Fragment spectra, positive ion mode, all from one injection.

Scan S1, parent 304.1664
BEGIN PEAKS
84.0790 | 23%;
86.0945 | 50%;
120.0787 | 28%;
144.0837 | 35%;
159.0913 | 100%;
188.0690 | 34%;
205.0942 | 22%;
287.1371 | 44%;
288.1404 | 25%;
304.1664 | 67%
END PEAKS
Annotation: Tentatively Val-trp, CC(C)C(N)C(=O)NC(Cc1c[nH]c2ccccc12)C(=O)O or a related isomer (C16H21N3O3, [M+H]+). A better scan would help confirm this. Eluted at 2.4 min.
Peaks: 304.1664 precursor; 287.1371 C16H19N2O3+; 159.0913 C10H11N2+
Structure candidates for C16H21N3O3 [M+H]+, most likely first: Val-trp, CC(C)C(N)C(=O)NC(Cc1c[nH]c2ccccc12)C(=O)O: 0.17; 2-(2-aminopentanoylamino)-3-(1H-indol-3-yl)propanoic acid, CCCC(N)C(=O)NC(Cc1c[nH]c2ccccc12)C(=O)O: 0.16; tryptophylvaline, CC(C)C(NC(=O)C(N)Cc1c[nH]c2ccccc12)C(=O)O: 0.03; other: 0.64

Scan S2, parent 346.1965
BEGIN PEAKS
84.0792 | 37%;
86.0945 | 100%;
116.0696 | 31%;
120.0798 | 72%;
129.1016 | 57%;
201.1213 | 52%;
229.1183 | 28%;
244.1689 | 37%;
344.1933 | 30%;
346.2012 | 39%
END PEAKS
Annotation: Ion formula C15H28N3O6+; adduct and structure open. A better scan would help confirm this. Eluted at 2.4 min.

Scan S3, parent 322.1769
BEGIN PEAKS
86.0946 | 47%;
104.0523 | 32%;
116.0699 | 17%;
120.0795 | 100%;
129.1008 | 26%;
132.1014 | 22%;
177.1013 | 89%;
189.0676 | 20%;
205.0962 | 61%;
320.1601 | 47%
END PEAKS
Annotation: C16H24N3O4+; most likely C16H23N3O4 as [M+H]+. No structure assigned. A better scan would help confirm this. Eluted at 2.5 min.
Peaks: 205.0962 C11H13N2O2+; 177.1013 C10H13N2O+; 132.1014 C6H14NO2+; 120.0795 C8H10N+; 116.0699 C5H10NO2+

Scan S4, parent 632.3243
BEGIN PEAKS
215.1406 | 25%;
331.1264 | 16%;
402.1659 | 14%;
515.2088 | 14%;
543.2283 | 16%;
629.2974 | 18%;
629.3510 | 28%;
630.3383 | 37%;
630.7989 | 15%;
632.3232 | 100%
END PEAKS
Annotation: Unknown. Eluted at 2.5 min.

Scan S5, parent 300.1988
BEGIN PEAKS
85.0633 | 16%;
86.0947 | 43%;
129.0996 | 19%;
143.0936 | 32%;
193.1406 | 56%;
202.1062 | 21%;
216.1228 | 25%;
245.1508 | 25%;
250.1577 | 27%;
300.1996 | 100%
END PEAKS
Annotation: Unassigned. Eluted at 2.5 min.

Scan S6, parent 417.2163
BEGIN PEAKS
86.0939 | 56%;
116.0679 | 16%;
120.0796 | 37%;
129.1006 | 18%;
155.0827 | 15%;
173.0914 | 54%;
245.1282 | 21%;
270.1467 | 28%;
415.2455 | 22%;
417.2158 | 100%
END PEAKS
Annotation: Low-mass fragments fit 173.0914 C7H13N2O3+. Eluted at 2.5 min.

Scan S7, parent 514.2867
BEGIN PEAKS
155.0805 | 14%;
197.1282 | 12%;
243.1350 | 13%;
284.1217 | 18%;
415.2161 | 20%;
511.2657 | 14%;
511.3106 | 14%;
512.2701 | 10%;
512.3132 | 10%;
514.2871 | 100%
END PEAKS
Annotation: C23H40N5O8+; most likely C23H39N5O8 as [M+H]+. No structure assigned. A better scan would help confirm this. Eluted at 2.5 min.
Peaks: 514.2871 precursor; 415.2161 C18H31N4O7+; 243.1350 C14H17N3O+•; 197.1282 C10H17N2O2+; 155.0805 C7H11N2O2+

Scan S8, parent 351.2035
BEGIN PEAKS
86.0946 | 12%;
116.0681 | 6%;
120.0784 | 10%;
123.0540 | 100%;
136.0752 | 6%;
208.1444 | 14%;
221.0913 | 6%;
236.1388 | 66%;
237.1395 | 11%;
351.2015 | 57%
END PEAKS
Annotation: C17H27N4O4+; most likely C17H26N4O4 as [M+H]+. No structure assigned. A better scan would help confirm this. Eluted at 2.5 min.
Peaks: 351.2015 precursor; 236.1388 C12H18N3O2+; 221.0913 C11H13N2O3+; 208.1444 C11H18N3O+; 136.0752 C8H10NO+; 123.0540 C6H7N2O+

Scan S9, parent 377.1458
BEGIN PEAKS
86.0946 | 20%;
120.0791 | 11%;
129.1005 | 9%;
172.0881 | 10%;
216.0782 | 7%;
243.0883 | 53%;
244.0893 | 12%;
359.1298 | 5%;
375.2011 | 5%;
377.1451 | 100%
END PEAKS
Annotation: Likely Riboflavin, Cc1cc2nc3c(=O)[nH]c(=O)nc-3n(CC(O)C(O)C(O)CO)c2cc1C (C17H20N4O6, [M+H]+). Likely class: Pteridines and derivatives. Eluted at 2.5 min.
Peaks: 377.1451 precursor; 243.0883 C14H13NO3+•; 216.0782 C13H12O3+•; 172.0881 C12H12O+•
Structure candidates for C17H20N4O6 [M+H]+, most likely first: Riboflavin, Cc1cc2nc3c(=O)[nH]c(=O)nc-3n(CC(O)C(O)C(O)CO)c2cc1C: 0.83; other: 0.17

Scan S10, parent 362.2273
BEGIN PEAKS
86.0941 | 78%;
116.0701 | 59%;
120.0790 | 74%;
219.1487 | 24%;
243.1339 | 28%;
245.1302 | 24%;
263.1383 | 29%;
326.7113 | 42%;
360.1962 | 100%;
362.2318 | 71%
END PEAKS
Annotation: Low-mass fragments fit 116.0701 C5H10NO2+. Eluted at 2.5 min.

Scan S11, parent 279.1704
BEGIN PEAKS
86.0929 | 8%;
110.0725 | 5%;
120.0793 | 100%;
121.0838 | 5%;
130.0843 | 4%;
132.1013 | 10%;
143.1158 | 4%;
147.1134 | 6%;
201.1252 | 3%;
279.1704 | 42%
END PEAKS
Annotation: Ion formula C15H23N2O3+; adduct and structure open. A better scan would help confirm this. Eluted at 2.5 min.

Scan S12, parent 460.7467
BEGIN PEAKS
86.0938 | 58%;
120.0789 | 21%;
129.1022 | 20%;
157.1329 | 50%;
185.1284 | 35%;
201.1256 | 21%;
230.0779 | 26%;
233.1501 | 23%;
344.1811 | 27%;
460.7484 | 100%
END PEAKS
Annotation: Low-mass fragments fit 157.1329 C8H17N2O+, 129.1022 C6H13N2O+. Eluted at 2.5 min.

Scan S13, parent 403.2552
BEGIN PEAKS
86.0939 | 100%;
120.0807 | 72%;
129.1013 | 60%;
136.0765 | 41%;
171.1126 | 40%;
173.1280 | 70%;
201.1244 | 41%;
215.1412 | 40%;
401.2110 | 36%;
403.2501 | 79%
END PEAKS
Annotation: Low-mass fragments fit 173.1280 C8H17N2O2+, 171.1126 C8H15N2O2+, 120.0807 C8H10N+. Often a marker: 120.0807 (phenylalanine immonium); isomers are possible. Eluted at 2.5 min.

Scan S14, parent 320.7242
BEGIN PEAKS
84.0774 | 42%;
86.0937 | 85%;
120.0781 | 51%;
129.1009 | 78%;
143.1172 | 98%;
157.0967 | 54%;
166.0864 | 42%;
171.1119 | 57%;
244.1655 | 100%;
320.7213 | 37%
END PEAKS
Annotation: Unknown. Eluted at 2.5 min.

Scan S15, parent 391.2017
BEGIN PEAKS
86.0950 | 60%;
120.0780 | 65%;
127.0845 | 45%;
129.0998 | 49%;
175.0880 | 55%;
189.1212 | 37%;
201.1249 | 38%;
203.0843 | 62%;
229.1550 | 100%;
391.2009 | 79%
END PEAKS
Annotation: C16H31N4O5S+; most likely C16H30N4O5S as [M+H]+. No structure assigned. Eluted at 2.5 min.
Peaks: 391.2009 precursor; 229.1550 C11H21N2O3+; 201.1249 C12H15N3+•
Structure candidates for C16H30N4O5S [M+H]+, most likely first: CCC(C)C(NC(=O)CNC(=O)C(CCSC)NC(=O)C(C)N)C(=O)O (in silico): 0.06; CCC(C)C(NC(=O)CNC(=O)C(CCSC)NC(=O)CCN)C(=O)O: 0.06; other: 0.88

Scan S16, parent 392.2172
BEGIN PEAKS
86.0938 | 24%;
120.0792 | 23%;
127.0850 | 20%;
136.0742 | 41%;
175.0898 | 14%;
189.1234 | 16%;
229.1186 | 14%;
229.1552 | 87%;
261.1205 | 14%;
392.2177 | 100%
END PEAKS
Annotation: Ion formula C20H30N3O5+; adduct and structure open. A better scan would help confirm this. Eluted at 2.6 min.

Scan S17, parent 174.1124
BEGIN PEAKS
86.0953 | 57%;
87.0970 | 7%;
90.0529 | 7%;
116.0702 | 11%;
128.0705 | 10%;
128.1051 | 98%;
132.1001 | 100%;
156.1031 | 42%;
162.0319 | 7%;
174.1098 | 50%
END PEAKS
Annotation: Ion formula C8H16NO3+; adduct and structure open. A better scan would help confirm this. Eluted at 2.6 min.

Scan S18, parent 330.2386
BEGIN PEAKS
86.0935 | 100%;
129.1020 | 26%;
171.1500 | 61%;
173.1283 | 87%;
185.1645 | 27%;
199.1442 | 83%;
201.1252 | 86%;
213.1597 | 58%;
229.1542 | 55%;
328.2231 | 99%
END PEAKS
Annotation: C16H32N3O4+; most likely C16H31N3O4 as [M+H]+. No structure assigned. Eluted at 2.6 min.
Peaks: 229.1542 C11H21N2O3+; 213.1597 C11H21N2O2+; 199.1442 C10H19N2O2+; 185.1645 C10H21N2O+; 173.1283 C8H17N2O2+; 129.1020 C6H13N2O+

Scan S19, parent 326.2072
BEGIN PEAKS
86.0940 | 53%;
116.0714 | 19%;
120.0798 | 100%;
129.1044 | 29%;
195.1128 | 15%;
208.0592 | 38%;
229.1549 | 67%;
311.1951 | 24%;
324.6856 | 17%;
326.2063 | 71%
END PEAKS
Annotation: Best ion formula, uncertain: C16H28N3O4+. Eluted at 2.6 min.

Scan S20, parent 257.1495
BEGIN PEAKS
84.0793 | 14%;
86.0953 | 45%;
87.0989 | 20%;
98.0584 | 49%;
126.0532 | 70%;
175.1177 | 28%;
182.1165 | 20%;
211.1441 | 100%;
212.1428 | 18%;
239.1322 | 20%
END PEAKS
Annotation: Ion formula C12H21N2O4+; adduct and structure open. Eluted at 2.6 min.

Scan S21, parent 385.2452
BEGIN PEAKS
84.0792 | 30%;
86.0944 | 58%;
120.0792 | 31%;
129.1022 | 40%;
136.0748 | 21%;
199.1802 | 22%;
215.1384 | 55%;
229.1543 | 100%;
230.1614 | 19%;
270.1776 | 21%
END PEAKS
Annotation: C18H33N4O5+; most likely C18H32N4O5 as [M+H]+. No structure assigned. Eluted at 2.6 min.
Peaks: 229.1543 C11H21N2O3+; 215.1384 C10H19N2O3+; 199.1802 C11H23N2O+; 136.0748 C8H10NO+; 129.1022 C6H13N2O+

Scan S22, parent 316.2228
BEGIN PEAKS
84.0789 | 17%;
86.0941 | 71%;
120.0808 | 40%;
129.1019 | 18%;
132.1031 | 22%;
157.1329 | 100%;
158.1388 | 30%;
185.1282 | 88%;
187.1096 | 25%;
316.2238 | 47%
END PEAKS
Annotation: Best ion formula, uncertain: C15H30N3O4+. A better scan would help confirm this. Eluted at 2.6 min.
Peaks: 316.2238 precursor; 185.1282 C9H17N2O2+; 157.1329 C8H17N2O+; 129.1019 C6H13N2O+; 120.0808 C8H10N+
Structure candidates for C15H29N3O4 [M+H]+, most likely first: Leu-Ala-Leu, CC(C)CC(N)C(=O)NC(C)C(=O)NC(CC(C)C)C(=O)O: 0.11; Ala-Ile-Ile, CCC(C)C(NC(=O)C(NC(=O)C(C)N)C(C)CC)C(=O)O: 0.03; Ile-Ala-Ile, CCC(C)C(N)C(=O)NC(C)C(=O)NC(C(=O)O)C(C)CC: 0.03; other: 0.83

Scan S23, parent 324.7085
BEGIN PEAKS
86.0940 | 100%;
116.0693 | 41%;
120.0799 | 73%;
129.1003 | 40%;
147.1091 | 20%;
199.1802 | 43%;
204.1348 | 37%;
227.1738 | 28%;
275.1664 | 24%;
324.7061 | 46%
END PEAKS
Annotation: Low-mass fragments fit 120.0799 C8H10N+. Often a marker: 120.0799 (phenylalanine immonium); isomers are possible. Eluted at 2.6 min.

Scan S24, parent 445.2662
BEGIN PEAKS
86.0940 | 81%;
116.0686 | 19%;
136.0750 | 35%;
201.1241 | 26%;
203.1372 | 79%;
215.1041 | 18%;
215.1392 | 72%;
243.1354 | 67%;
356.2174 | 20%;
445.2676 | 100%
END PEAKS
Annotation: No annotation. Eluted at 2.7 min.

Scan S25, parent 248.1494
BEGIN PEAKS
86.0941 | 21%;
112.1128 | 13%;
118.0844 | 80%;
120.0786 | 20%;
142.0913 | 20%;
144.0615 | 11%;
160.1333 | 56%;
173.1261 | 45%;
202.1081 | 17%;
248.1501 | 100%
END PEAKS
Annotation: Low-mass fragments fit 160.1333 C8H18NO2+. Eluted at 2.7 min.

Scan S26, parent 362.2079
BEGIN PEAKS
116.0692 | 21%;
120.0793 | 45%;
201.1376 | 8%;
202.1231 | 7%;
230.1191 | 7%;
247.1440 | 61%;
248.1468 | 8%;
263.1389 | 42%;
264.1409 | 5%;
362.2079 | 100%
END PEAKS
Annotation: C19H28N3O4+; most likely C19H27N3O4 as [M+H]+. No structure assigned. A better scan would help confirm this. Eluted at 2.7 min.
Peaks: 362.2079 precursor; 263.1389 C14H19N2O3+; 247.1440 C14H19N2O2+; 201.1376 C13H17N2+

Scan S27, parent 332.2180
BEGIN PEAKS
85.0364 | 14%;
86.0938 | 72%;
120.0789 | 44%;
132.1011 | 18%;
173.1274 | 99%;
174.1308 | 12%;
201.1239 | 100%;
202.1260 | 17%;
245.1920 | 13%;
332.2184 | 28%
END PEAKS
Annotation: Ion formula C15H30N3O5+; adduct and structure open. A better scan would help confirm this. Eluted at 2.7 min.

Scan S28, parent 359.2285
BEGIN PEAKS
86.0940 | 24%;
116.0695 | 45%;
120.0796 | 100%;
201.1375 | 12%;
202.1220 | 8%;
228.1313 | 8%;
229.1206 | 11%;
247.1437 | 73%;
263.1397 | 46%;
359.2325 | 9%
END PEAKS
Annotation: Best ion formula, uncertain: C16H31N4O5+. Eluted at 2.7 min.
Peaks: 247.1437 C14H19N2O2+; 202.1220 C13H16NO+; 201.1375 C13H17N2+; 120.0796 C8H10N+; 116.0695 C5H10NO2+

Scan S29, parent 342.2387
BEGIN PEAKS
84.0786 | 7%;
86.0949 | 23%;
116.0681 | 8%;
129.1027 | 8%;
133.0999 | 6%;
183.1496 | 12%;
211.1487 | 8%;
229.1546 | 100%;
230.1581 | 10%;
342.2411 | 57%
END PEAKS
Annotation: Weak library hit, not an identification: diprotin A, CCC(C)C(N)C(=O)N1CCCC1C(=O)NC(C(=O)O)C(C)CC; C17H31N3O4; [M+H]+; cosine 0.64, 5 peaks. Eluted at 2.7 min.

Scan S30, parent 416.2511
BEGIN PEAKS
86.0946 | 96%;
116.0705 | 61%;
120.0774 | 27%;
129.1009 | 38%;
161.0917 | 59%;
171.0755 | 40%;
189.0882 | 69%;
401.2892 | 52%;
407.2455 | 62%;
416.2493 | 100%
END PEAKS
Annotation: Low-mass fragments fit 171.0755 C7H11N2O3+, 161.0917 C6H13N2O3+, 116.0705 C5H10NO2+. Eluted at 2.8 min.

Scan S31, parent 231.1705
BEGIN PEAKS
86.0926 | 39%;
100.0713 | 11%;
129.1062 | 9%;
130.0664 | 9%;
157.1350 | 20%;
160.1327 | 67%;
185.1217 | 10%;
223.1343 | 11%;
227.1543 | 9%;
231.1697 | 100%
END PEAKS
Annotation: C11H23N2O3+; most likely C11H22N2O3 as [M+H]+. No structure assigned. Eluted at 2.8 min.

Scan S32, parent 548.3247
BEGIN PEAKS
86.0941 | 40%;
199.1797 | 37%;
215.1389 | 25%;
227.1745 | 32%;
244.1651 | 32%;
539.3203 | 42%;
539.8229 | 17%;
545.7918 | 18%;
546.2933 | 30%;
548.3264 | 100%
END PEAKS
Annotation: Best ion formula, uncertain: C27H50NO8S+. The call may need more than this one scan. Much of the strong signal is not assigned to this ion. Eluted at 2.8 min.

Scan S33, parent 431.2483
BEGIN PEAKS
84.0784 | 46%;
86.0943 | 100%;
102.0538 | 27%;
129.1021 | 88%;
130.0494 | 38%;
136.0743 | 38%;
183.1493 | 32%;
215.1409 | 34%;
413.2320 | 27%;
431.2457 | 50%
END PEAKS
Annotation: Low-mass fragments fit 130.0494 C5H8NO3+, 129.1021 C6H13N2O+. Eluted at 2.8 min.

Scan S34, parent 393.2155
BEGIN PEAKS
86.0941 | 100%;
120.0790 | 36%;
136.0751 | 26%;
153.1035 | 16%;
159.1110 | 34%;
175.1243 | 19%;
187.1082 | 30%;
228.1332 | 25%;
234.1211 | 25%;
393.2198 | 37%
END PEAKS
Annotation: Best ion formula, uncertain: C19H29N4O5+. A better scan would help confirm this. Eluted at 2.8 min.

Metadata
Organism or sample type: Mus musculus
Mass spectrometer: maXis
Study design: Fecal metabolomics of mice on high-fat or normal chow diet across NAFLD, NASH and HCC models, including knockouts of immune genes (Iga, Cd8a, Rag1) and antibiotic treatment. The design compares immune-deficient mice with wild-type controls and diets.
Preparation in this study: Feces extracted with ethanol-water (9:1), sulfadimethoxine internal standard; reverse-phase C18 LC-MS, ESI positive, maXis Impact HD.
This injection: material: feces; time: 11 months; extract: ethanol-water (9:1); health: NASH, HCC, no IgA; genotype: Iga knockout; method: reverse phase C18, ESI positive, maXis Impact HD; strain: C57Bl/6; treatment: high-fat diet; antibiotics: none
Study: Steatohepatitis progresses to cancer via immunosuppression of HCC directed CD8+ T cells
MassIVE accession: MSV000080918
